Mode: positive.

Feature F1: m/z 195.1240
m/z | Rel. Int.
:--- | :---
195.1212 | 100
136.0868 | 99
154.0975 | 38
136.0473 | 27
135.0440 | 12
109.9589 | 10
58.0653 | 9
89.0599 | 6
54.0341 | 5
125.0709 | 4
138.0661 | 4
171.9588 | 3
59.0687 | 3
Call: Candidate ion formulas, none certain: C9H15N4O+ (61% of fragment height). Fragments with one fitting formula: 89.0599 C4H9O2+, 58.0653 C3H8N+. Eluted at 129 s.

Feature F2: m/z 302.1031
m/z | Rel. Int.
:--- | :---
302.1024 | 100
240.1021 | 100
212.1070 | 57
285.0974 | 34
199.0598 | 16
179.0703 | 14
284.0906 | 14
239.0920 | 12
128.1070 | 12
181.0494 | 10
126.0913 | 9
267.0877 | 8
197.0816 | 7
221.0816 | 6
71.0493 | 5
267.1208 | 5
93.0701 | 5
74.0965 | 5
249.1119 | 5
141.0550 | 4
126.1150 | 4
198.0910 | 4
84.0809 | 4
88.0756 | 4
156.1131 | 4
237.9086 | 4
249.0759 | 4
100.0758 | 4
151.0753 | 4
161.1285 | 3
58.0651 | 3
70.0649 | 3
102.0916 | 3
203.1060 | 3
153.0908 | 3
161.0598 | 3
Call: Best ion formula, uncertain: C16H16NO5+. Confidence 0.67. Eluted at 191 s.
Annotated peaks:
m/z 71.0493 C4H7O+
m/z 84.0809 C5H10N+
m/z 88.0756 C4H10NO+
m/z 93.0701 C7H9+
m/z 141.0550 C7H9O3+ loss of C9H7NO2
m/z 179.0703 C10H11O3+ loss of C6H5NO2
m/z 181.0494 C9H9O4+ loss of C7H7NO
m/z 197.0816 C10H13O4+ loss of C6H3NO
m/z 198.0910 C13H12NO+ loss of C3H4O4
m/z 199.0598 C9H11O5+ loss of C7H5N
m/z 212.1070 C14H14NO+ loss of C2H2O4
m/z 221.0816 C12H13O4+ loss of C4H3NO
m/z 240.1021 C15H14NO2+ loss of CH2O3
m/z 284.0906 C16H14NO4+ loss of H2O
m/z 302.1024 precursor
Chance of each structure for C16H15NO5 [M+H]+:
COc1ccc(-c2c(C(=O)O)c(C(=O)O)c3n2CCC3)cc1 (26%)
something else (74%)

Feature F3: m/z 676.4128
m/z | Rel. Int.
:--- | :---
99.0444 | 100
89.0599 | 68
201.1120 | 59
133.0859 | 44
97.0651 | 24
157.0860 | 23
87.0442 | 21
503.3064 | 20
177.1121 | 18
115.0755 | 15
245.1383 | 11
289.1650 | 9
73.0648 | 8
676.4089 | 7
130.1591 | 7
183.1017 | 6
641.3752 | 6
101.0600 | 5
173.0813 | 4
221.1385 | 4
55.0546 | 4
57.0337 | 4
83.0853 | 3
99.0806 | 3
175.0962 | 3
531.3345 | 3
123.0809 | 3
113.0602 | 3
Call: Candidate ion formulas, none certain: C30H62NO15+ (100% of fragment height). Fragments with one fitting formula: 130.1591 C8H20N+, 89.0599 C4H9O2+, 87.0442 C4H7O2+. Often a marker: 89.0599 (polyethylene glycol unit); isomers are possible. Eluted at 277 s.

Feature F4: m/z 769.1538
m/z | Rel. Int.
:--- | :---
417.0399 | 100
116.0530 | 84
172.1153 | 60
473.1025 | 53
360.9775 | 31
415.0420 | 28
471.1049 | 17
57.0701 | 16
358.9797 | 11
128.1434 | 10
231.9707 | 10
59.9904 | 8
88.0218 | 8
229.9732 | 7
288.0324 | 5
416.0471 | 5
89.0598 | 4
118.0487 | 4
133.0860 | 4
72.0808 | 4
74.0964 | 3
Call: Fragments with one fitting formula: 128.1434 C8H18N+, 57.0701 C4H9+. Eluted at 527 s.

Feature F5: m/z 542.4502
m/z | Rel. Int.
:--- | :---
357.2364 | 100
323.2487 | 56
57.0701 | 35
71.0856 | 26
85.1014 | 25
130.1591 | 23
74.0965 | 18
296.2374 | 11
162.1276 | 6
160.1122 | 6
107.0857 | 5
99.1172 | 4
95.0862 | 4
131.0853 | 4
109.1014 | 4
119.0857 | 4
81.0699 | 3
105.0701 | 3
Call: Fragments with one fitting formula: 162.1276 C11H16N+, 160.1122 C11H14N+, 130.1591 C8H20N+, 107.0857 C8H11+, 85.1014 C6H13+, 74.0965 C4H12N+, 71.0856 C5H11+, 57.0701 C4H9+. Eluted at 656 s.

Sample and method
Study organism: Cyanobacteria
Mass spectrometer: Q Exactive
Study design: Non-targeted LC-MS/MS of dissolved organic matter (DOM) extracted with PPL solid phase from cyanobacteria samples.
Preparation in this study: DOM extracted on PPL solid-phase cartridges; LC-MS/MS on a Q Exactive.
Extract: PPL solid phase extraction
Material: dissolved organic matter PPL extract
Study: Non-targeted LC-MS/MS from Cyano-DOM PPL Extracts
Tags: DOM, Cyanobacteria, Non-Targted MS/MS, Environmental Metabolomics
